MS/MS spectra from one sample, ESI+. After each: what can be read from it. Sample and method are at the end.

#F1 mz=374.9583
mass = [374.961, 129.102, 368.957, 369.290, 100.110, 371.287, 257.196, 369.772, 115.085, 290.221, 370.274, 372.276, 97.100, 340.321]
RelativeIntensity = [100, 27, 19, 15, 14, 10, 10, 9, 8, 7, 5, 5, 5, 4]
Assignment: Fragments with one fitting formula: 115.085 C5H11N2O+, 100.110 C6H14N+, 97.100 C7H13+. Formula: undetermined. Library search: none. Retention time: 410 s.

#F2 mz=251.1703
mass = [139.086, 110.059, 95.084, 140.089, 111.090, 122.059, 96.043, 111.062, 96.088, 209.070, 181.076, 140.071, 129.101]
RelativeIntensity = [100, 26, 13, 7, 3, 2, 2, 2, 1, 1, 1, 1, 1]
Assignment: Ranked ion formulas (unconfirmed): C9H23N4O4+ (score 0.40, explains 78%). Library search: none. Retention time: 410 s.

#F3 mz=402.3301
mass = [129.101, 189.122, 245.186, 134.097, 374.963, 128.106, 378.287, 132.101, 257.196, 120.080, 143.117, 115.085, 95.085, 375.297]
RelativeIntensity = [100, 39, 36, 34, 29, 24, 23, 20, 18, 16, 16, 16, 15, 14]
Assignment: Fragments with one fitting formula: 115.085 C5H11N2O+. Formula: undetermined. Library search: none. Retention time: 411 s.

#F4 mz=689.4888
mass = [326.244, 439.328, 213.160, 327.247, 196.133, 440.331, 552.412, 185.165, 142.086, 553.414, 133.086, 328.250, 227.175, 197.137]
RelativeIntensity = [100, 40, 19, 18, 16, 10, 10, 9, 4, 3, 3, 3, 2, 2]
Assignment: Likely formula C37H64N6O6 ([M+H]+, ion C37H65N6O6+). Retention time: 414 s.
Peak formulas, by exact mass: m/z 213.160 C11H21N2O2+; m/z 196.133 C11H18NO2+; m/z 185.165 C10H21N2O+; m/z 142.086 C7H12NO2+
Structure candidates for C37H64N6O6 [M+H]+, most likely first: 8% CNC(C(=O)NC(C(=O)N(C)C(C(=O)N(C)C(C(=O)N(C)C(C(=O)NCCc1ccc(O)cc1)C(C)C)C(C)C)C(C)C)C(C)C)C(C)C; 7% CNC(C(=O)NC(C(=O)N(C)C(C(=O)N(C)C(C(=O)N(C)C(C(=O)NCC(O)c1ccccc1)C(C)C)C(C)C)C(C)C)C(C)C)C(C)C; 5% CNC(C(=O)NC(C(=O)N(C)C(C(=O)N(C)C(C(=O)N(C)C(C(=O)NCCc1ccccc1O)C(C)C)C(C)C)C(C)C)C(C)C)C(C)C (in silico); 3% CNC(C(=O)NC(C(=O)N(C)C(C(=O)N(C)C(C(=O)N(C)C(C(=O)NCCc1cccc(O)c1)C(C)C)C(C)C)C(C)C)C(C)C)C(C)C (in silico); 77% none of these

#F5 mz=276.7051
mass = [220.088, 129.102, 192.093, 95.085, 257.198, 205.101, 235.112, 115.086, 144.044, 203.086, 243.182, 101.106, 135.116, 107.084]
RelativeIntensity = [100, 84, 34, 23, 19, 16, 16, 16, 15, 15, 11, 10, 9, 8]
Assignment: Formula: undetermined. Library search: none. Retention time: 415 s.

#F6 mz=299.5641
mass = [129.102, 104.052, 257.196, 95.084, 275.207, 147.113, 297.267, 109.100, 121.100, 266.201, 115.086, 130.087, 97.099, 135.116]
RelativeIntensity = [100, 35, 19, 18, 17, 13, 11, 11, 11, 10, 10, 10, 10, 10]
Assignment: Fragments with one fitting formula: 97.099 C7H13+. Formula: undetermined. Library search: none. Retention time: 415 s.

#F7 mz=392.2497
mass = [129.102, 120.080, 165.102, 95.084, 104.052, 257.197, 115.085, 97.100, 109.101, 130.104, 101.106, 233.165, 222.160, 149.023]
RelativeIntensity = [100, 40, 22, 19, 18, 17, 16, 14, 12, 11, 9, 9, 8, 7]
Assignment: [M+H]+ of C21H33N3O4; a weak lead is Phe-Leu-Ile, CCC(C)C(NC(=O)C(CC(C)C)NC(=O)C(N)Cc1ccccc1)C(=O)O or something close to it. Class: Polypeptides. A better scan would help confirm this. Retention time: 416 s.
Peak formulas, by exact mass: m/z 233.165 C14H21N2O+ (loss of C7H13NO3); m/z 222.160 C12H20N3O+ (loss of C9H14O3); m/z 165.102 C9H13N2O+; m/z 149.023 C8H5O3+; m/z 129.102 C6H13N2O+; m/z 120.080 C8H10N+; m/z 115.085 C5H11N2O+; m/z 109.101 C8H13+; m/z 101.106 C5H13N2+; m/z 97.100 C7H13+; m/z 95.084 C7H11+
Structure candidates for C21H33N3O4 [M+H]+, most likely first: 5% Phe-Leu-Ile, CCC(C)C(NC(=O)C(CC(C)C)NC(=O)C(N)Cc1ccccc1)C(=O)O; 4% Phe-Leu-Leu, CC(C)CC(NC(=O)C(CC(C)C)NC(=O)C(N)Cc1ccccc1)C(=O)O; 3% Phe-Ile-Ile, CCC(C)C(NC(=O)C(NC(=O)C(N)Cc1ccccc1)C(C)CC)C(=O)O; 88% none of these

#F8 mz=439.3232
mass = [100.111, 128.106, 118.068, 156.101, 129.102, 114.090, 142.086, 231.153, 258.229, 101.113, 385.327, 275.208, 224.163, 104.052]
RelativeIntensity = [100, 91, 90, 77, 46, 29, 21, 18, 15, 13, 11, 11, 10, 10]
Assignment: Fragments with one fitting formula: 100.111 C6H14N+. Formula: undetermined. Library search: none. Retention time: 417 s.

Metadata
Organism: Photorhabdus or Xenorhabdus
Acquired on: impact
Preparation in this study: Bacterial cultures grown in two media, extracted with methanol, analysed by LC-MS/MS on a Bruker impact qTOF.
Method: Bruker impact qTOF LC-MS/MS
Extract: methanol
Material: bacterial culture extract
Dataset: PhotoXeno Thai screen
Keywords: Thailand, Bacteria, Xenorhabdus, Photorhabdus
